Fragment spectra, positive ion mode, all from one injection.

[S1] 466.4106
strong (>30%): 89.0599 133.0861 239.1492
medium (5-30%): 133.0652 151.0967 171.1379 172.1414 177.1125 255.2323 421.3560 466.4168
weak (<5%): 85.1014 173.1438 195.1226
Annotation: Ion C25H56NO6+, likely [M+NH4]+ of C25H52O6; structure open. Retention 11.2 min.
Structure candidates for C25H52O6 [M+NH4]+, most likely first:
  CCCCCCCCCCCCCCCOCCOCCOCCOCCOCCO, p=22%
  CCCCCCCCCCCCCC(C)OCCOCCOCCOCCOCCO (in silico), p=4%
  other, p=74%
Assigned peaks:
  133.0652 C9H9O+
  151.0967 C6H15O4+
  171.1379 C10H19O2+
  195.1226 C8H19O5+
  239.1492 C10H23O6+
  255.2323 C16H31O2+

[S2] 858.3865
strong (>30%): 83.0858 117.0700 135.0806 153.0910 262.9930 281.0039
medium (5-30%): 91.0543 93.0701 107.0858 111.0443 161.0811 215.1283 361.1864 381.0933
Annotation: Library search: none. Formula: undetermined. By mass alone: 161.0811 C7H13O4+, 135.0806 C9H11O+, 117.0700 C9H9+, 111.0443 C6H7O2+, 107.0858 C8H11+, 93.0701 C7H9+, 91.0543 C7H7+, 83.0858 C6H11+. Retention 11.2 min.

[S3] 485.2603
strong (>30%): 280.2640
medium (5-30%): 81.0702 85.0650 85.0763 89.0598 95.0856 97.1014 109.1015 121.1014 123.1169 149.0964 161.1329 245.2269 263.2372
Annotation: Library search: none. Candidate ion formulas, none certain: C22H37N4O8+ (score 0.12, explains 97%). By mass alone: 161.1329 C12H17+, 149.0964 C10H13O+, 123.1169 C9H15+, 121.1014 C9H13+, 109.1015 C8H13+, 97.1014 C7H13+, 95.0856 C7H11+, 89.0598 C4H9O2+, 85.0763 C4H9N2+, 85.0650 C5H9O+, 81.0702 C6H9+. Retention 11.2 min.

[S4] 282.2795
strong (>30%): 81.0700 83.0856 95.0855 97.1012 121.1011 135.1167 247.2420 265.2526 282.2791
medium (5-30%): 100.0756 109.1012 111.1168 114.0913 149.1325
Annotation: Tentatively the lipid FA 18:1 amide (C18H35NO, [M+H]+). Retention 11.3 min.
Assigned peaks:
  81.0700 C6H9+
  83.0856 C6H11+ (C12H25NO lost)
  95.0855 C7H11+ (C11H25NO lost)
  97.1012 C7H13+ (C11H23NO lost)
  100.0756 C5H10NO+ (C13H26 lost)
  109.1012 C8H13+ (C10H23NO lost)
  111.1168 C8H15+ (C10H21NO lost)
  114.0913 C6H12NO+ (C12H24 lost)
  121.1011 C9H13+ (C9H23NO lost)
  135.1167 C10H15+ (C8H21NO lost)
  149.1325 C11H17+ (C7H19NO lost)
  247.2420 C18H31+ (H2O + NH3 lost)
  265.2526 C18H33O+ (NH3 lost)
  282.2791 precursor

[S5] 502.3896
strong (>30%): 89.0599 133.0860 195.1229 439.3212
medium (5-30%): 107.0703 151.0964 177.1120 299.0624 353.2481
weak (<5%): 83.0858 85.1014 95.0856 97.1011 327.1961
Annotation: Ion C31H52NO4+, likely [M+NH4]+ of C31H48O4; structure open. A better scan would help confirm this. Retention 11.3 min.
Assigned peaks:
  107.0703 C4H11O3+
  151.0964 C6H15O4+
  439.3212 C29H43O3+ (C2H9NO lost)

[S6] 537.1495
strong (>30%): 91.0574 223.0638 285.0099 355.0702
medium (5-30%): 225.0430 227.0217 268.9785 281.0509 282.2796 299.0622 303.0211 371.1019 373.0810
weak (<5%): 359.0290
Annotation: Likely siloxane background ion. Retention 11.3 min.

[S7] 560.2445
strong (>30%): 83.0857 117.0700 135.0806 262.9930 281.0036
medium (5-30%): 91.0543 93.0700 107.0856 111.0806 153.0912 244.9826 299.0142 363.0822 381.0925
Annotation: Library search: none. Formula: undetermined. By mass alone: 153.0912 C9H13O2+, 135.0806 C9H11O+, 117.0700 C9H9+, 111.0806 C7H11O+, 107.0856 C8H11+, 93.0700 C7H9+, 91.0543 C7H7+, 83.0857 C6H11+. Retention 11.3 min.

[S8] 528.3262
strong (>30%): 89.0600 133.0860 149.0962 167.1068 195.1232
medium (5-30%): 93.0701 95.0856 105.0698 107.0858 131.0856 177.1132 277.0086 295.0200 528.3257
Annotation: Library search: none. Formula: undetermined. By mass alone: 167.1068 C10H15O2+, 149.0962 C10H13O+, 133.0860 C6H13O3+, 131.0856 C10H11+, 107.0858 C8H11+, 105.0698 C8H9+, 95.0856 C7H11+, 93.0701 C7H9+, 89.0600 C4H9O2+. Retention 11.3 min.

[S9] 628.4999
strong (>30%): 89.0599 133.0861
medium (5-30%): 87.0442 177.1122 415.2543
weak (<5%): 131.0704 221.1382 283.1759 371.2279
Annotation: [M+NH4]+ of C32H66O10; a weak lead is CCCCCCCCCCCCCCOCCOCCOCCOCCOCCOCCOCCOCCOCCO or something close to it. Class: Organooxygen compounds. Retention 11.3 min.
Structure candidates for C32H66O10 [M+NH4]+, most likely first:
  CCCCCCCCCCCCCCOCCOCCOCCOCCOCCOCCOCCOCCOCCO, p=66%
  other, p=34%
Assigned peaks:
  87.0442 C4H7O2+
  89.0599 C4H9O2+
  133.0861 C6H13O3+
  177.1122 C8H17O4+
  415.2543 C18H39O10+

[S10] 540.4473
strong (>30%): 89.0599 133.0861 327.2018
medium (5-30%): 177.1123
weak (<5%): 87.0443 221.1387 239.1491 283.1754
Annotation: [M+NH4]+ of C28H58O8; a weak lead is CCCCCCCCCCCCCCOCCOCCOCCOCCOCCOCCOCCO or something close to it. Class: Organooxygen compounds. Retention 11.3 min.
Structure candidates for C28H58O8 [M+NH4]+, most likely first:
  CCCCCCCCCCCCCCOCCOCCOCCOCCOCCOCCOCCO, p=61%
  other, p=39%
Assigned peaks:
  239.1491 C10H23O6+
  283.1754 C12H27O7+
  327.2018 C14H31O8+

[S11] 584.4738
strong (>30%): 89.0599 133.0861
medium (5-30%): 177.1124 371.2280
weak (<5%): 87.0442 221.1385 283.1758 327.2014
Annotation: [M+NH4]+ of C30H62O9; a weak lead is CCCCCCCCCCCCCCOCCOCCOCCOCCOCCOCCOCCOCCO or something close to it. Retention 11.3 min.
Structure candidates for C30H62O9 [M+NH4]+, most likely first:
  CCCCCCCCCCCCCCOCCOCCOCCOCCOCCOCCOCCOCCO, p=60%
  other, p=40%
Assigned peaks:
  89.0599 C4H9O2+
  133.0861 C6H13O3+
  177.1124 C8H17O4+
  371.2280 C16H35O9+

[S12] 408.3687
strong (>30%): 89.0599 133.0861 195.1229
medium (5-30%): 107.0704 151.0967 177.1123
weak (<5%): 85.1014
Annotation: [M+NH4]+ of C22H46O5; a weak lead is 2-[2-[2-(2-tetradecoxyethoxy)ethoxy]ethoxy]ethanol, CCCCCCCCCCCCCCOCCOCCOCCOCCO or something close to it. Class: Organooxygen compounds. Retention 11.4 min.
Structure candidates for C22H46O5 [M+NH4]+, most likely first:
  2-[2-[2-(2-tetradecoxyethoxy)ethoxy]ethoxy]ethanol, CCCCCCCCCCCCCCOCCOCCOCCOCCO, p=65%
  other, p=35%
Assigned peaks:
  107.0704 C4H11O3+
  151.0967 C6H15O4+
  195.1229 C8H19O5+

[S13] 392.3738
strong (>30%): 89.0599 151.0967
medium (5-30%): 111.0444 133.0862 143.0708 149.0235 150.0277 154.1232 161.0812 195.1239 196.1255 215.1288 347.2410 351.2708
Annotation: Ion C22H50NO4+, likely [M+NH4]+ of C22H46O4; structure open. Retention 11.4 min.
Structure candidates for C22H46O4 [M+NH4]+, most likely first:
  2-[2-(2-hexadecoxyethoxy)ethoxy]ethanol, CCCCCCCCCCCCCCCCOCCOCCOCCO, p=46%
  other, p=54%
Assigned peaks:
  151.0967 C6H15O4+
  154.1232 C9H16NO+

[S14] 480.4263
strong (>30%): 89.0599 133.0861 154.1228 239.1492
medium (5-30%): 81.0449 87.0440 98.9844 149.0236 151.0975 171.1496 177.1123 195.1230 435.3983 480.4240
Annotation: Ion formula probably C26H58NO6+. Retention 11.4 min.
Assigned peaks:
  87.0440 C4H7O2+
  151.0975 C6H15O4+
  154.1228 C9H16NO+
  195.1230 C8H19O5+
  239.1492 C10H23O6+
  480.4240 precursor

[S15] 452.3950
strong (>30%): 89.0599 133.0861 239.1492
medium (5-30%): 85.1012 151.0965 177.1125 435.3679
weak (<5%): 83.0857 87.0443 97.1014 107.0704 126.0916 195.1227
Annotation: [M+NH4]+ of C24H50O6; probably CCCCCCCCCCCCCCOCCOCCOCCOCCOCCO or a near isomer. Class: Organooxygen compounds. Retention 11.5 min.
Structure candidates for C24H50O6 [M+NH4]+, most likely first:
  CCCCCCCCCCCCCCOCCOCCOCCOCCOCCO, p=74%
  other, p=26%
Assigned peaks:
  85.1012 C6H13+
  151.0965 C6H15O4+
  195.1227 C8H19O5+
  239.1492 C10H23O6+
  435.3679 C24H51O6+ (NH3 lost)

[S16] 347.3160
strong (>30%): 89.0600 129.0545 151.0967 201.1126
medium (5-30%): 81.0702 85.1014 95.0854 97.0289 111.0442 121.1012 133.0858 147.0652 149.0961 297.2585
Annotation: Ion C20H43O4+, likely [M+H]+ of C20H42O4; structure open. Retention 11.5 min.
Structure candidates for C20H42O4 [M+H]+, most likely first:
  2-[2-(2-tetradecoxyethoxy)ethoxy]ethanol, CCCCCCCCCCCCCCOCCOCCOCCO, p=46%
  other, p=54%
Assigned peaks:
  81.0702 C6H9+
  85.1014 C6H13+
  95.0854 C7H11+
  121.1012 C9H13+
  151.0967 C6H15O4+ (C14H28 lost)

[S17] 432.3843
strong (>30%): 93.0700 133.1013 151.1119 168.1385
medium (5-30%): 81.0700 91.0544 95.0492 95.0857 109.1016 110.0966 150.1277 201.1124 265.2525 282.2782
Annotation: Ion C28H50NO2+, likely [M+H]+ of C28H49NO2; structure open. Retention 11.5 min.
Assigned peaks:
  81.0700 C6H9+
  91.0544 C7H7+
  93.0700 C7H9+
  95.0492 C6H7O+
  95.0857 C7H11+
  109.1016 C8H13+
  110.0966 C7H12N+
  133.1013 C10H13+
  150.1277 C10H16N+
  151.1119 C10H15O+
  168.1385 C10H18NO+
  265.2525 C18H33O+ (C10H17NO lost)

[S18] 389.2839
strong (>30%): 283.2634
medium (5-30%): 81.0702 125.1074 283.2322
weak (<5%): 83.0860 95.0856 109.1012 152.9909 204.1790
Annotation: Ion formula probably C28H37O+. This ion alone may not settle the call. Some main peaks are unassigned, so the spectrum may be mixed. Retention 11.5 min.

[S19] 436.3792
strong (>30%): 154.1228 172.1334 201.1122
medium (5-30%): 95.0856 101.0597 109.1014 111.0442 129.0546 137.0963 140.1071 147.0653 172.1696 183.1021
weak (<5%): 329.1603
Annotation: Ion C27H50NO3+, likely [M+H]+ of C27H49NO3; structure open. Retention 11.6 min.
Assigned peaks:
  95.0856 C7H11+
  101.0597 C5H9O2+
  109.1014 C8H13+
  111.0442 C6H7O2+
  129.0546 C6H9O3+
  137.0963 C9H13O+
  140.1071 C8H14NO+
  154.1228 C9H16NO+
  172.1334 C9H18NO2+
  172.1696 C10H22NO+
  183.1021 C10H15O3+

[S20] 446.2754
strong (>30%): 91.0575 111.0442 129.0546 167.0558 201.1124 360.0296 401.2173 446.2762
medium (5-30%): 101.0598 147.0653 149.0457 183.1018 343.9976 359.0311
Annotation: Ion formula probably C22H40NO8+. Retention 11.6 min.
Assigned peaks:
  101.0598 C5H9O2+
  111.0442 C6H7O2+
  129.0546 C6H9O3+
  147.0653 C6H11O4+
  167.0558 C5H11O6+
  183.1018 C10H15O3+
  201.1124 C10H17O4+
  401.2173 C20H33O8+ (C2H7N lost)
  446.2762 precursor

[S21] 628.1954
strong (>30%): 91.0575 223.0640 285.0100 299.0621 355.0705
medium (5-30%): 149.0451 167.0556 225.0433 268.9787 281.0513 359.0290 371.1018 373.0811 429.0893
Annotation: Likely siloxane background ion. Retention 11.7 min.

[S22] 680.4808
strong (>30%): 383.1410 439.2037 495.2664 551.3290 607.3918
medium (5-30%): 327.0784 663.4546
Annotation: [M+NH4]+ of C42H63O4P, probably Tris(2,4-di-tert-butylphenyl)phosphate, CC(C)(C)c1ccc(OP(=O)(Oc2ccc(C(C)(C)C)cc2C(C)(C)C)Oc2ccc(C(C)(C)C)cc2C(C)(C)C)c(C(C)(C)C)c1. Retention 11.7 min.
Structure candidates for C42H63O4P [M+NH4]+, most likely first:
  Tris(2,4-di-tert-butylphenyl)phosphate, CC(C)(C)c1ccc(OP(=O)(Oc2ccc(C(C)(C)C)cc2C(C)(C)C)Oc2ccc(C(C)(C)C)cc2C(C)(C)C)c(C(C)(C)C)c1, p=84%
  other, p=16%
Assigned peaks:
  327.0784 C18H16O4P+
  383.1410 C22H24O4P+
  439.2037 C26H32O4P+
  495.2664 C30H40O4P+ (C12H27N lost)
  551.3290 C34H48O4P+ (C8H19N lost)
  607.3918 C38H56O4P+ (C4H11N lost)
  663.4546 C42H64O4P+ (NH3 lost)

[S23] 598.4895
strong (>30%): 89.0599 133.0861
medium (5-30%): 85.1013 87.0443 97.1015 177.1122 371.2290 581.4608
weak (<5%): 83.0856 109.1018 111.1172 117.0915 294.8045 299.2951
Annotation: [M+NH4]+ of C31H64O9; a weak lead is CCCCCCCCCCCCCCCOCCOCCOCCOCCOCCOCCOCCOCCO or something close to it. Retention 11.7 min.
Structure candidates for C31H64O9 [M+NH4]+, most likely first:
  CCCCCCCCCCCCCCCOCCOCCOCCOCCOCCOCCOCCOCCO, p=68%
  other, p=32%
Assigned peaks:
  83.0856 C6H11+
  85.1013 C6H13+
  87.0443 C4H7O2+
  97.1015 C7H13+
  117.0915 C6H13O2+
  371.2290 C16H35O9+

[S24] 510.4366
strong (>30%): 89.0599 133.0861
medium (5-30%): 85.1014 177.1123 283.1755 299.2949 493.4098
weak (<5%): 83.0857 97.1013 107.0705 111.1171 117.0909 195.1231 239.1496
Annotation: [M+NH4]+ of C27H56O7; a weak lead is CCCCCCCCCCCCCCCOCCOCCOCCOCCOCCOCCO or something close to it. Class: Organooxygen compounds. Retention 11.7 min.
Structure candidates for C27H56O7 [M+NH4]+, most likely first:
  CCCCCCCCCCCCCCCOCCOCCOCCOCCOCCOCCO, p=51%
  other, p=49%
Assigned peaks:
  85.1014 C6H13+
  97.1013 C7H13+
  283.1755 C12H27O7+
  493.4098 C27H57O7+ (NH3 lost)

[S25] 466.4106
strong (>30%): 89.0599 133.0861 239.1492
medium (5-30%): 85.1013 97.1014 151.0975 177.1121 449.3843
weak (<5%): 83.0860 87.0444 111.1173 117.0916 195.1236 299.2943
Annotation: [M+NH4]+ of C25H52O6; a weak lead is CCCCCCCCCCCCCCCOCCOCCOCCOCCOCCO or something close to it. Class: Organooxygen compounds. Retention 11.7 min.
Structure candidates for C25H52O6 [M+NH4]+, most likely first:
  CCCCCCCCCCCCCCCOCCOCCOCCOCCOCCO, p=54%
  other, p=46%
Assigned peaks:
  85.1013 C6H13+
  97.1014 C7H13+
  151.0975 C6H15O4+
  195.1236 C8H19O5+
  239.1492 C10H23O6+
  449.3843 C25H53O6+ (NH3 lost)

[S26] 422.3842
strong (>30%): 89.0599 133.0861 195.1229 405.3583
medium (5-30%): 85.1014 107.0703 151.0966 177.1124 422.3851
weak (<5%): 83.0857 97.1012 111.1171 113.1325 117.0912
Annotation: [M+NH4]+ of C23H48O5; a weak lead is 2-[2-[2-(2-pentadecoxyethoxy)ethoxy]ethoxy]ethanol, CCCCCCCCCCCCCCCOCCOCCOCCOCCO or something close to it. Class: Organooxygen compounds. Retention 11.7 min.
Structure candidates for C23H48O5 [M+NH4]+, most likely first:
  2-[2-[2-(2-pentadecoxyethoxy)ethoxy]ethoxy]ethanol, CCCCCCCCCCCCCCCOCCOCCOCCOCCO, p=52%
  other, p=48%
Assigned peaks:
  85.1014 C6H13+
  97.1012 C7H13+
  107.0703 C4H11O3+
  151.0966 C6H15O4+
  195.1229 C8H19O5+
  405.3583 C23H49O5+ (NH3 lost)
  422.3851 precursor

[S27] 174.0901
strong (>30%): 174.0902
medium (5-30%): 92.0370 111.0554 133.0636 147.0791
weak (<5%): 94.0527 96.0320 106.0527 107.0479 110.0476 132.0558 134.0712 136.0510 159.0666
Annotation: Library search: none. Formula: undetermined. Precursor loses HCN to 147.0791. By mass alone: 134.0712 C7H8N3+, 132.0558 C7H6N3+. Retention 11.7 min.

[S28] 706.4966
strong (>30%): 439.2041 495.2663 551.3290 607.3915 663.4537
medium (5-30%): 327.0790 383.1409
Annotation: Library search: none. Candidate ion formulas, none certain: C44H69NO4P+ (score 0.14, explains 96%). Retention 11.7 min.

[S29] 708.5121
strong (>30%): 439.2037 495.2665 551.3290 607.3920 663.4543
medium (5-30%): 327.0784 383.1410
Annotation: Likely siloxane background ion. A better scan would help confirm this. Retention 11.7 min.

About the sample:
Source given for the study: environmental samples
Instrument: Q Exactive
Study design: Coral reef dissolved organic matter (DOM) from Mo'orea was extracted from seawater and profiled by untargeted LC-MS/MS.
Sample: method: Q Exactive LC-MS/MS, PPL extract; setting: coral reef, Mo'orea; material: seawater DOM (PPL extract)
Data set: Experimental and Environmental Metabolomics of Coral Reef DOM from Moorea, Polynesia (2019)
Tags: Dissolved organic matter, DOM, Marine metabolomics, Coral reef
